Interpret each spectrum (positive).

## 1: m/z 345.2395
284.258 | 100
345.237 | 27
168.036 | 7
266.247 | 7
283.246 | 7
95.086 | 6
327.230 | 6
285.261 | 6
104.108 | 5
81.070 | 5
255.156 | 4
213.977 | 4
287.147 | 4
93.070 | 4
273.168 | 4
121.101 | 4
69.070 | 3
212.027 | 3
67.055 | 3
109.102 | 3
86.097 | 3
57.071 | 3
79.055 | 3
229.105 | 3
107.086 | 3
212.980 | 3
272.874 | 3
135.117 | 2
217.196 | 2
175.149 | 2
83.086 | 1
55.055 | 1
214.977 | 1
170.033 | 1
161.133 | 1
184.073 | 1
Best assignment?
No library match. No confident formula. Low-mass fragments fit 104.108 C5H14NO+, 95.086 C7H11+, 81.070 C6H9+. Eluted at 18.8 min.

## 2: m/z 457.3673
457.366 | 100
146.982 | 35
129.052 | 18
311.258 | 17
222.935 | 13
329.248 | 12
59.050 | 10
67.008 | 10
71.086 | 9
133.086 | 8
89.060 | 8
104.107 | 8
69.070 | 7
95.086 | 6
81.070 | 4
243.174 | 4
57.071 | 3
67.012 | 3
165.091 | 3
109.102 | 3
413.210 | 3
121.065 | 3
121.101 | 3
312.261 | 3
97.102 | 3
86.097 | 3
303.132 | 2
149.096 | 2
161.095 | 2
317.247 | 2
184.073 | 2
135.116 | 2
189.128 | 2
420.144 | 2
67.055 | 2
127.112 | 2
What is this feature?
Composition C30H49O3+; not identified further. Eluted at 18.8 min.

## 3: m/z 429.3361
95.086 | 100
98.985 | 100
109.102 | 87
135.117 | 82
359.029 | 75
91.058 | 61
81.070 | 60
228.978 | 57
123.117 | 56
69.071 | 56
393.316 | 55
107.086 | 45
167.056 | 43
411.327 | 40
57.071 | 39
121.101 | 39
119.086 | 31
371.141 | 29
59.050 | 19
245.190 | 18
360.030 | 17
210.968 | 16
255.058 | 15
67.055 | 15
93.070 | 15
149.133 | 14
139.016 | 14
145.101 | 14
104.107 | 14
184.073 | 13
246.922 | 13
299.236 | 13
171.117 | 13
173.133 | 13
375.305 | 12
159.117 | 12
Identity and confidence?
C28H45O3+; most likely C28H44O3 as [M+H]+. No structure assigned. Eluted at 18.8 min.
Peak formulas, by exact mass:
411.327: C28H43O2+ (loss of H2O)
393.316: C28H41O+ (loss of 2 H2O)
375.305: C28H39+ (loss of 3 H2O)
245.190: C17H25O+ (loss of C11H20O2)
173.133: C13H17+
171.117: C13H15+
159.117: C12H15+
149.133: C11H17+
145.101: C11H13+
135.117: C10H15+
123.117: C9H15+
121.101: C9H13+
119.086: C9H11+
109.102: C8H13+
107.086: C8H11+
95.086: C7H11+
93.070: C7H9+
81.070: C6H9+
69.071: C5H9+
67.055: C5H7+
59.050: C3H7O+
57.071: C4H9+

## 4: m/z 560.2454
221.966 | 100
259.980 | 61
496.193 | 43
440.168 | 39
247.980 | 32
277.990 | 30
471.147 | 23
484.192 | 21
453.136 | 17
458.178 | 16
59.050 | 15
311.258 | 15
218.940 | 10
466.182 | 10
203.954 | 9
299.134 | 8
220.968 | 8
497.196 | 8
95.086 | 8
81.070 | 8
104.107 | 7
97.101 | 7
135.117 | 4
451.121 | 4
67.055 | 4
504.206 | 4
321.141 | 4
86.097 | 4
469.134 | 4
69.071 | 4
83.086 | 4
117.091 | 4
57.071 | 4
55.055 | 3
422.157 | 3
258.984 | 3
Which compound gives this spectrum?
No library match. No confident formula. Low-mass fragments fit 104.107 C5H14NO+, 97.101 C7H13+, 95.086 C7H11+, 81.070 C6H9+, 59.050 C3H7O+. Eluted at 19.4 min.

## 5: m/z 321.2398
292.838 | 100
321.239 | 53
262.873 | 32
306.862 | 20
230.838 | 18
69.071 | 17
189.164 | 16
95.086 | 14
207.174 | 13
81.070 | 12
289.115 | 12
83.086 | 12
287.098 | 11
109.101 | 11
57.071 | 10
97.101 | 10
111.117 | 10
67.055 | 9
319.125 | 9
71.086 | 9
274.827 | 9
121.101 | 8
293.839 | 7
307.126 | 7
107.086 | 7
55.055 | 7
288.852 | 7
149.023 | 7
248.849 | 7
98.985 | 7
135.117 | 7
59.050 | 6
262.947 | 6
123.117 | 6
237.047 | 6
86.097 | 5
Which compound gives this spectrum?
Best ion formula, uncertain: C18H34NaO3+. The call may need more than this one scan. Some main peaks are unassigned, so the spectrum may be mixed. Eluted at 19.0 min.

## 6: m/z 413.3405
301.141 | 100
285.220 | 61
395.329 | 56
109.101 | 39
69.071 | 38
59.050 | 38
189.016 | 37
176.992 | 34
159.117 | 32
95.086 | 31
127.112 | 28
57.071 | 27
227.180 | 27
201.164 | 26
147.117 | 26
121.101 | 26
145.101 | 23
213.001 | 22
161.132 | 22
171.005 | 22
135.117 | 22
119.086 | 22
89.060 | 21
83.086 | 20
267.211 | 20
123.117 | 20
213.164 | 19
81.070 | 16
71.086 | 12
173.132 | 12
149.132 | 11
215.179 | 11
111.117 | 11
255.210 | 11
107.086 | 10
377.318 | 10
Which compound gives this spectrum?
Composition C28H45O2+; not identified further. Eluted at 19.1 min.
Ranked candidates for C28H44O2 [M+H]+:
1alpha-hydroxyvitamin D2, C=C1C(=CC=C2CCCC3(C)C2CCC3C(C)C=CC(C)C(C)C)CC(O)CC1O: 0.47
25-hydroxyvitamin D2, C=C1CCC(O)CC1=CC=C1CCCC2(C)C1CCC2C(C)C=CC(C)C(C)(C)O: 0.13
C=C1CC(=C)C(O)CC1=CC=C1CCCC2(C)C1CCC2C(C)CCCC(C)(C)O: 0.04
other: 0.36
Peak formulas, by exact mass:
267.211: C20H27+ (loss of C8H18O2)
227.180: C17H23+ (loss of C11H22O2)
213.164: C16H21+
201.164: C15H21+
173.132: C13H17+
161.132: C12H17+
159.117: C12H15+
149.132: C11H17+
147.117: C11H15+
145.101: C11H13+
135.117: C10H15+
127.112: C8H15O+
123.117: C9H15+
121.101: C9H13+
119.086: C9H11+
111.117: C8H15+
109.101: C8H13+
107.086: C8H11+
95.086: C7H11+
83.086: C6H11+
81.070: C6H9+
71.086: C5H11+
69.071: C5H9+
59.050: C3H7O+
57.071: C4H9+

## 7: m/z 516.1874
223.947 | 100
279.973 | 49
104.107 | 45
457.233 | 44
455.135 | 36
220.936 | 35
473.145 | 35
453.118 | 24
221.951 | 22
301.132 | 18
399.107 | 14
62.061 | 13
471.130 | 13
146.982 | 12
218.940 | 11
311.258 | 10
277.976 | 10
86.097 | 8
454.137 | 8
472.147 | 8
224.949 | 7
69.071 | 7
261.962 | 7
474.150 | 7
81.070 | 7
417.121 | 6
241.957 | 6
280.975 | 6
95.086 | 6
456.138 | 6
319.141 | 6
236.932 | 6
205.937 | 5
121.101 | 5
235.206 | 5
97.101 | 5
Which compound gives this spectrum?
Reads as calcium adduct ion (CaC17H37N4O9Cl+). Eluted at 19.0 min.

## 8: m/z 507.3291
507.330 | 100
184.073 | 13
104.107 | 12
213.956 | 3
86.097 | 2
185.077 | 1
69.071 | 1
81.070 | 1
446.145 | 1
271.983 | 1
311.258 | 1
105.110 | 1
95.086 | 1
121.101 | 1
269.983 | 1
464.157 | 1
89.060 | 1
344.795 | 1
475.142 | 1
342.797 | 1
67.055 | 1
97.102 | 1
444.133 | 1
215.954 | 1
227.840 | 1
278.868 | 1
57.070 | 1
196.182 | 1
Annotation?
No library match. No confident formula. Low-mass fragments fit 104.107 C5H14NO+, 95.086 C7H11+, 89.060 C4H9O2+, 86.097 C5H12N+, 81.070 C6H9+, 69.071 C5H9+, 67.055 C5H7+. Eluted at 18.9 min.

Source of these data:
Species: Bathymodiolus azoricus
Acquired on: Q Exactive
Preparation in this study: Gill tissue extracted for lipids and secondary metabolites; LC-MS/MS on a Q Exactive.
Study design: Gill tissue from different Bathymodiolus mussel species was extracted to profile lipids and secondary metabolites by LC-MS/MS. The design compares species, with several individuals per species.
Sample metadata: material: gill tissue
Study: Bathymodiolus comp
